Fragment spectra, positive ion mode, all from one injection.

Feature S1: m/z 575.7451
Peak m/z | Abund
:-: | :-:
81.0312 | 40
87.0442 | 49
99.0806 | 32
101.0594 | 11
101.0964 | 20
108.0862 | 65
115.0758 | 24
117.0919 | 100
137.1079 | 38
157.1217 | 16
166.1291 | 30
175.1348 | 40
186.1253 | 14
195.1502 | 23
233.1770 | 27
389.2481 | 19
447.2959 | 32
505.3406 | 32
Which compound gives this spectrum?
Low-mass fragments fit 137.1079 C8H13N2+, 117.0919 C6H13O2+, 87.0442 C4H7O2+. Formula: undetermined. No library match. Eluted at 546 s.

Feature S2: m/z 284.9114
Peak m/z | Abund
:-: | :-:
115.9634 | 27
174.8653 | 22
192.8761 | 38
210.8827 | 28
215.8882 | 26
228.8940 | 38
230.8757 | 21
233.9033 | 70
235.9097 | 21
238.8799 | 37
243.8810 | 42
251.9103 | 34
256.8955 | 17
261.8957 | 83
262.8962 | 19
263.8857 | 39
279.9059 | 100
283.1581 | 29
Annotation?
Likely inorganic or metal-containing ion. Eluted at 550 s.

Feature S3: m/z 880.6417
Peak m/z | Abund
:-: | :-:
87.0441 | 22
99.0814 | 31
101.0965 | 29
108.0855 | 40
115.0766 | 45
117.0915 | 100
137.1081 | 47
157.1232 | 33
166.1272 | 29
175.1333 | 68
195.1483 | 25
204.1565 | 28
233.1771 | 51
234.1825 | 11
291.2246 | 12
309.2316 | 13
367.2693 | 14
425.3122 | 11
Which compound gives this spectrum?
Low-mass fragments fit 157.1232 C9H17O2+, 137.1081 C8H13N2+, 115.0766 C6H11O2+, 99.0814 C6H11O+, 87.0441 C4H7O2+. Formula: undetermined. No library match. Eluted at 555 s.

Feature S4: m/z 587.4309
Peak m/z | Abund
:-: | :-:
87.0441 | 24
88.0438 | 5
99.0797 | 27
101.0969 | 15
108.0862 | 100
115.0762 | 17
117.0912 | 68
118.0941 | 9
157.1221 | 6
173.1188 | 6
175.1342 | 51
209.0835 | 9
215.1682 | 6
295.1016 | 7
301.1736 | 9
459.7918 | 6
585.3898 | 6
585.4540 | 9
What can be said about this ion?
Tentative composition C36H59O6+. This scan alone may not settle the call. Eluted at 556 s.
Peak assignments: m/z 175.1342 C9H19O3+; m/z 173.1188 C9H17O3+; m/z 157.1221 C9H17O2+; m/z 117.0912 C6H13O2+; m/z 115.0762 C6H11O2+; m/z 101.0969 C6H13O+; m/z 87.0441 C4H7O2+

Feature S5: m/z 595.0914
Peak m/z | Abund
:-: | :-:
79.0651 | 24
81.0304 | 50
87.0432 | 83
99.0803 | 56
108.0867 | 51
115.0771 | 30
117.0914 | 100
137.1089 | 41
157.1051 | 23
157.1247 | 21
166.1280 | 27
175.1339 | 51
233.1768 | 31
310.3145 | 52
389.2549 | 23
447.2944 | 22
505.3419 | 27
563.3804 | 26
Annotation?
Formula: undetermined. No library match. Eluted at 556 s.

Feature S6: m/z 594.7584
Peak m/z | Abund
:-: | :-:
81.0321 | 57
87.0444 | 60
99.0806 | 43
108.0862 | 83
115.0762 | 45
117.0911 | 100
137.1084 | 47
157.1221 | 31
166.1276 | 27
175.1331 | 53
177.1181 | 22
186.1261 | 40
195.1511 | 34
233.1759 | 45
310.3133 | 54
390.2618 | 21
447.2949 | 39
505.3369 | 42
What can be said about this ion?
Low-mass fragments fit 137.1084 C8H13N2+, 115.0762 C6H11O2+, 87.0444 C4H7O2+. Formula: undetermined. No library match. Eluted at 557 s.

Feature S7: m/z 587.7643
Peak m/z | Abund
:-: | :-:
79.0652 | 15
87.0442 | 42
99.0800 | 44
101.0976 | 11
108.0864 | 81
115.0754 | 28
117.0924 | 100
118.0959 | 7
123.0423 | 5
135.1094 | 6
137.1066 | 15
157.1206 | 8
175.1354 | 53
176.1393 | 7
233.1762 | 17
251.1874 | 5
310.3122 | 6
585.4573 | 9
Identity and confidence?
Low-mass fragments fit 117.0924 C6H13O2+, 87.0442 C4H7O2+. Formula: undetermined. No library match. Eluted at 558 s.

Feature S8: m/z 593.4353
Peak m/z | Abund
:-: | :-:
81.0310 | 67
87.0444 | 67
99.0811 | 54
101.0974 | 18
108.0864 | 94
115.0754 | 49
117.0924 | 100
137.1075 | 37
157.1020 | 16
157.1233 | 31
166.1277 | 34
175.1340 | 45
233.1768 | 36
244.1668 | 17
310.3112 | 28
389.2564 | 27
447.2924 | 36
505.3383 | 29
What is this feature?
Low-mass fragments fit 157.1233 C9H17O2+, 157.1020 C12H13+, 137.1075 C8H13N2+, 101.0974 C6H13O+, 99.0811 C6H11O+, 87.0444 C4H7O2+. Formula: undetermined. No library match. Eluted at 559 s.

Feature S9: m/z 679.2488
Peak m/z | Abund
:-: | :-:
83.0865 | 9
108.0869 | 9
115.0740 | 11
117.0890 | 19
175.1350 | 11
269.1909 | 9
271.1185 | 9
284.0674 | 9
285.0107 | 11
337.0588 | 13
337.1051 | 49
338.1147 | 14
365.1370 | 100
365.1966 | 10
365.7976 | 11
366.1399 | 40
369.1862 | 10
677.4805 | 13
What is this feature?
Tentative composition C35H35N8O5S+. Eluted at 560 s.
Peak assignments: m/z 269.1909 C19H25O+; m/z 175.1350 C12H17N+•; m/z 83.0865 C6H11+
Structure candidates for C35H34N8O5S [M+H]+, most likely first: [C-]#[N+]C(=Cc1cc2c(s1)-c1ccc(N(C)CCOC(=O)NCc3ccc(COc4nc(N)nc5nc[nH]c45)cc3)cc1C2(C)C)C(=O)OC (0.20); COC(=O)C(C#N)=Cc1cc2c(s1)-c1ccc(N(C)CCOC(=O)NCc3ccc(COc4nc(N)nc5nc[nH]c45)cc3)cc1C2(C)C (0.09); other (0.71)

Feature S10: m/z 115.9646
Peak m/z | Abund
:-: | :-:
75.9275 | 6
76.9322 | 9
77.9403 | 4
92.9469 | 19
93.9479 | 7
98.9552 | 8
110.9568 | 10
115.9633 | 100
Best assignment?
Likely inorganic or metal-containing ion. Eluted at 563 s.

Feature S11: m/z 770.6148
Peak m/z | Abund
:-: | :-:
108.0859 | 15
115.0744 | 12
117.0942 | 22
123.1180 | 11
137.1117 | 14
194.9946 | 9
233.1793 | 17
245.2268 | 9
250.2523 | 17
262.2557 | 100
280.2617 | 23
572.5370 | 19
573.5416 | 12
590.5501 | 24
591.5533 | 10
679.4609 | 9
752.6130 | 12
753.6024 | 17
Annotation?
Composition C44H84NO9+; not identified further. Much of the strong signal is not assigned to this ion. Eluted at 564 s.

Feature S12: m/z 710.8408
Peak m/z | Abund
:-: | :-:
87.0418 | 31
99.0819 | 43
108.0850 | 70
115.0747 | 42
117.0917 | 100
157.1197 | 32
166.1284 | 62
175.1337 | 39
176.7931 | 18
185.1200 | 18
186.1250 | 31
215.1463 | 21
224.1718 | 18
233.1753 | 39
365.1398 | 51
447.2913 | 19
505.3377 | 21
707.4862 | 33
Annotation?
Low-mass fragments fit 117.0917 C6H13O2+. Formula: undetermined. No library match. Eluted at 565 s.

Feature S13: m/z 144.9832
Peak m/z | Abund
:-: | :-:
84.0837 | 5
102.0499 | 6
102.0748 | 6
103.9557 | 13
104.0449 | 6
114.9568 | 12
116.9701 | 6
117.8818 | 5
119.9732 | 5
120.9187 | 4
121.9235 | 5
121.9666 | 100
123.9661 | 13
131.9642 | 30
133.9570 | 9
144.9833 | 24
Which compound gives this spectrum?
Likely inorganic or metal-containing ion. Eluted at 565 s.

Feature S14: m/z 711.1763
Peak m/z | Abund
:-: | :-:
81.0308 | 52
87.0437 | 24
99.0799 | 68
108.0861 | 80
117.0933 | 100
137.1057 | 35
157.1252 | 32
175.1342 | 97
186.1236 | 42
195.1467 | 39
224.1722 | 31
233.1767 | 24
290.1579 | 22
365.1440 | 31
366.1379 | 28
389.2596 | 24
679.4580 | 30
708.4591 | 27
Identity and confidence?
Low-mass fragments fit 87.0437 C4H7O2+. Formula: undetermined. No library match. Eluted at 566 s.

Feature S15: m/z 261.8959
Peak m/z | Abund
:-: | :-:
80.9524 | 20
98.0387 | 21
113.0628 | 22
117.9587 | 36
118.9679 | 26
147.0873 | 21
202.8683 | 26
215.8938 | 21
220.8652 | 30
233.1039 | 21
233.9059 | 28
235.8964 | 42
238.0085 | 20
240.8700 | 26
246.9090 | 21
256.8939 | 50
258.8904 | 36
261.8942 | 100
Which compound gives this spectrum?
Likely inorganic or metal-containing ion. Eluted at 567 s.

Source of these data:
Organism or sample type: Homo sapiens
Acquired on: maXis
Cesarean delivery: No
Clinical group: rotavirus vaccine non-responder
Extract: 90% ethanol
Treatment: antibiotic use: <6 months
Material: stool
Data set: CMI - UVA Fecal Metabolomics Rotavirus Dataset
